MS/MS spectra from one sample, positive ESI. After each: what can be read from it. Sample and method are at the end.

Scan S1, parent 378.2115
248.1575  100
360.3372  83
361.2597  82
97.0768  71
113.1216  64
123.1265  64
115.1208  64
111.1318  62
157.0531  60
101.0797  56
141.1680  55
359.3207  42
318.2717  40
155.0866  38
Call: Unknown. Observed at 5.3 min.

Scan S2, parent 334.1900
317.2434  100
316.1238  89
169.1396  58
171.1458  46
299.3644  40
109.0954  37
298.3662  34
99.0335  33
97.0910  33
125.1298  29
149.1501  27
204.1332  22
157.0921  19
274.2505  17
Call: Unassigned. Observed at 7.8 min.

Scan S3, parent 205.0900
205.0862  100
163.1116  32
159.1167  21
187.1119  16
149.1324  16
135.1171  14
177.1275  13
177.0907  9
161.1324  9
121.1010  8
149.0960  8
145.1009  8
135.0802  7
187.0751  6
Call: Fragments with one fitting formula: 159.1167 C12H15+, 145.1009 C11H13+. Observed at 5.9 min.

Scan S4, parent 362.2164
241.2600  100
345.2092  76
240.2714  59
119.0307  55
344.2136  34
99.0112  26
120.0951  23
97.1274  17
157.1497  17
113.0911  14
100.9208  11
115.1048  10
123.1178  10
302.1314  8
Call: Ion formula C17H32NO7+; adduct and structure open. A better scan would help confirm this. Some main peaks are unassigned, so the spectrum may be mixed. Observed at 8.3 min.

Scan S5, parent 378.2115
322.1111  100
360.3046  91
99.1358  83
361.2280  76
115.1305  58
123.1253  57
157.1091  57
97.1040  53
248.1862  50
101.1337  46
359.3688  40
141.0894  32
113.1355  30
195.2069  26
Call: Not annotated. Observed at 7.8 min.

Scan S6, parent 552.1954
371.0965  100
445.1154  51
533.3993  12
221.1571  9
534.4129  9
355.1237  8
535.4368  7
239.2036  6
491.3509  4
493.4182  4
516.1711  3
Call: Reads as siloxane background ion. A better scan would help confirm this. (p = 0.93). Observed at 14.4 min.

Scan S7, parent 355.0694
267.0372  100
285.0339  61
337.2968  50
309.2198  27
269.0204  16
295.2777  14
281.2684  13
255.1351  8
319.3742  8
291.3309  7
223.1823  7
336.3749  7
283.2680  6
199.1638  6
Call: Reads as siloxane background ion. A better scan would help confirm this. (p = 0.93). Observed at 10.6 min.

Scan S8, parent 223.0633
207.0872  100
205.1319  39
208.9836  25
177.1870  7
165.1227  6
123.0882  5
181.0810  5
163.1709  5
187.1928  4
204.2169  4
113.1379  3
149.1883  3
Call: Reads as siloxane background ion. A better scan would help confirm this. (p = 0.93). Observed at 10.5 min.

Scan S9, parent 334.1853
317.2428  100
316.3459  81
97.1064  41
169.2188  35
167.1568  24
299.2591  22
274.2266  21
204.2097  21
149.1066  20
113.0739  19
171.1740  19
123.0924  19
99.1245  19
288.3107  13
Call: Fragments with one fitting formula: 171.1740 C11H23O+. Observed at 13.6 min.

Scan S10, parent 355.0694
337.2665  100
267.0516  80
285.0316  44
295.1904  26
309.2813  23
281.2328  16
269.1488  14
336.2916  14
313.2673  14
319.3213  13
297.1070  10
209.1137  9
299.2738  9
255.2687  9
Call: Reads as siloxane background ion. A better scan would help confirm this. (p = 0.93). Observed at 14.4 min.

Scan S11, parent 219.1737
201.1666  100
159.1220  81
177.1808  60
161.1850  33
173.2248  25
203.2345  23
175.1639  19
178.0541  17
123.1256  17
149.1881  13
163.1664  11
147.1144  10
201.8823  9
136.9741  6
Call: Tentative composition C15H23O+. The call may need more than this one scan. Some main peaks are unassigned, so the spectrum may be mixed. Observed at 8.4 min.

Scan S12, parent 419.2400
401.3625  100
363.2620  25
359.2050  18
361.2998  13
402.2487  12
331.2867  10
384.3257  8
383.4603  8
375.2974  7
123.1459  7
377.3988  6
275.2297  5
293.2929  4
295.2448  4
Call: Tentative composition C22H36NaO6+. A better scan would help confirm this. Some main peaks are unassigned, so the spectrum may be mixed. Observed at 8.6 min.

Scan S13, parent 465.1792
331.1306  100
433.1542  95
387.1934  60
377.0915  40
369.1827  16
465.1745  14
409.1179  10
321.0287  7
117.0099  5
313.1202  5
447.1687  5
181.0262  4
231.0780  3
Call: Neutral losses: CH4O to 433.1542, C4H8 to 409.1179. Tentative formulas, best first: C20H35O8P2+ (98% of fragment height). The first would be C20H34O8P2 as [M+H]+. Assuming C20H35O8P2+: fragments: 447.1687 C20H33O7P2+, 433.1542 C19H31O7P2+, 409.1179 C16H27O8P2+, 377.0915 C15H23O7P2+, 369.1827 C19H30O5P+, 321.0287 C11H15O7P2+, 313.1202 C15H22O5P+, 181.0262 C5H10O5P+. Observed at 6.6 min.

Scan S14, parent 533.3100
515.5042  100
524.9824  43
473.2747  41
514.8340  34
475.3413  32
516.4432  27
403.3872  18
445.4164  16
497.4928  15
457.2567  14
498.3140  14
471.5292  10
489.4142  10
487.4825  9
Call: Tentative composition C30H45O8+. A better scan would help confirm this. Some main peaks are unassigned, so the spectrum may be mixed. Observed at 13.3 min.

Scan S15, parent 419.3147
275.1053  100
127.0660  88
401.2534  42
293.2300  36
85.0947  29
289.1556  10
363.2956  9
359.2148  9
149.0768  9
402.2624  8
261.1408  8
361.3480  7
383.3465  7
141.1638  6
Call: Ion formula C26H43O4+; adduct and structure open. A better scan would help confirm this. Some main peaks are unassigned, so the spectrum may be mixed. Observed at 13.4 min.

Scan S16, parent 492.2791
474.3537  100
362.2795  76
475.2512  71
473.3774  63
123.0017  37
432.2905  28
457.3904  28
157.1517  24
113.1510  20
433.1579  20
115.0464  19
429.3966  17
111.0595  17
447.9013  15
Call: Ion formula C23H42NO10+; adduct and structure open. A better scan would help confirm this. Some main peaks are unassigned, so the spectrum may be mixed. Observed at 5.3 min.

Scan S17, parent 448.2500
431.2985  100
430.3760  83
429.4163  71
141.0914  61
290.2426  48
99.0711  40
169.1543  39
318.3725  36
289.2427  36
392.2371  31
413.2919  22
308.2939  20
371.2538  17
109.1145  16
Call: Fragments with one fitting formula: 141.0914 C8H13O2+. Observed at 7.4 min.

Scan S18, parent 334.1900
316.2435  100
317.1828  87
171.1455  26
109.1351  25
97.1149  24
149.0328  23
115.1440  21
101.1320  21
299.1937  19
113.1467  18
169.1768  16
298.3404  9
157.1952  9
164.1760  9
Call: Fragments with one fitting formula: 157.1952 C11H25+, 101.1320 C7H17+. Observed at 10.6 min.

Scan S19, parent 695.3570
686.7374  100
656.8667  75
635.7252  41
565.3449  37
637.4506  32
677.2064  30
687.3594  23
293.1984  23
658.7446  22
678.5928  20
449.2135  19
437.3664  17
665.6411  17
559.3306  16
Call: Tentative composition C35H57N2O8P2+. This ion alone may not settle the call. Some main peaks are unassigned, so the spectrum may be mixed. Observed at 8.0 min.

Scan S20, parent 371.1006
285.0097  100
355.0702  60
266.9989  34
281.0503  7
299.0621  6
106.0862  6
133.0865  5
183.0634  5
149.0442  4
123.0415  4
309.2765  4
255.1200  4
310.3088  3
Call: Reads as siloxane background ion. A better scan would help confirm this. (p = 0.93). Observed at 10.6 min.

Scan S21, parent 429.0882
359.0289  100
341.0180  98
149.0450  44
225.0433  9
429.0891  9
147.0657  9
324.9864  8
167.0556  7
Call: Reads as siloxane background ion. (p = 0.95). Observed at 12.3 min.

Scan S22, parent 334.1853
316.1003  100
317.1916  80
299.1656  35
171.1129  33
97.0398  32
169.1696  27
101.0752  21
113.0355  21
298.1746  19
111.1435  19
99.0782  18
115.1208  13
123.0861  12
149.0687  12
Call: Fragments with one fitting formula: 171.1129 C8H15N2O2+, 169.1696 C10H21N2+, 97.0398 C4H5N2O+. Observed at 14.5 min.

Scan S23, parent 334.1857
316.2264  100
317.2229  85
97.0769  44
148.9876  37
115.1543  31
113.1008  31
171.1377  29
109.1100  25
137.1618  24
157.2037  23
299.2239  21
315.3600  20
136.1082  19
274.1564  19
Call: Fragments with one fitting formula: 171.1377 C10H19O2+. Observed at 7.0 min.

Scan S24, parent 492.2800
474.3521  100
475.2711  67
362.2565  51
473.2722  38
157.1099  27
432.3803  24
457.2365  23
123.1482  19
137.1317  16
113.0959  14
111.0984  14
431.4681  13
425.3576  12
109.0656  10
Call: Tentative composition C23H42NO10+. A better scan would help confirm this. Some main peaks are unassigned, so the spectrum may be mixed. Observed at 3.0 min.

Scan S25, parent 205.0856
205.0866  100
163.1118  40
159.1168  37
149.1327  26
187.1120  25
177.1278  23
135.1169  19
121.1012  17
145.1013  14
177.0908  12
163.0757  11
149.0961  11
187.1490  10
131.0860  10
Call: Tentative composition C12H13O3+. A better scan would help confirm this. Observed at 6.3 min.

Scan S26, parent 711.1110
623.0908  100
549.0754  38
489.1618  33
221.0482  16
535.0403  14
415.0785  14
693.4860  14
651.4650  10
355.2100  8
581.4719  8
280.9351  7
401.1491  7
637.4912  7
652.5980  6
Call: Reads as siloxane background ion. A better scan would help confirm this. (p = 0.93). Observed at 14.0 min.

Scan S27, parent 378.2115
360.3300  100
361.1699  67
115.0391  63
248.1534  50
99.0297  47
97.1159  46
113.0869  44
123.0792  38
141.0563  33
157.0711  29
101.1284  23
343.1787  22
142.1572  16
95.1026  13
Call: Fragments with one fitting formula: 115.0391 C5H7O3+. Observed at 4.5 min.

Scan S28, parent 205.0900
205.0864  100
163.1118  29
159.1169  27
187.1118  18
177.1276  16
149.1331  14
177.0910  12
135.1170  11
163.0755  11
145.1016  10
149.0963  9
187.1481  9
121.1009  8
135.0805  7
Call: Not annotated. Observed at 5.2 min.

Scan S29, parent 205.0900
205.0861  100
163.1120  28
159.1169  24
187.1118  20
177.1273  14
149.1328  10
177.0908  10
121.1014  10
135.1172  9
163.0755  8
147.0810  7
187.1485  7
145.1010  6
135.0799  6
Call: Fragments with one fitting formula: 145.1010 C11H13+. Observed at 8.5 min.

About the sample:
Organism or sample type: Homo sapiens
Mass spectrometer: LTQ Orbitrap Velos
Preparation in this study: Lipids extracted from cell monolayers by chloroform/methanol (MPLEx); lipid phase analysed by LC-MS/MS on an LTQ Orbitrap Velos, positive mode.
This injection: extract: chloroform/methanol lipid phase (MPLEx); treatment: mock infection (no virus); time: 0 h; method: lipidomics LC-MS/MS positive mode, LTQ Orbitrap Velos; material: hepatocarcinoma cell line cells
Dataset: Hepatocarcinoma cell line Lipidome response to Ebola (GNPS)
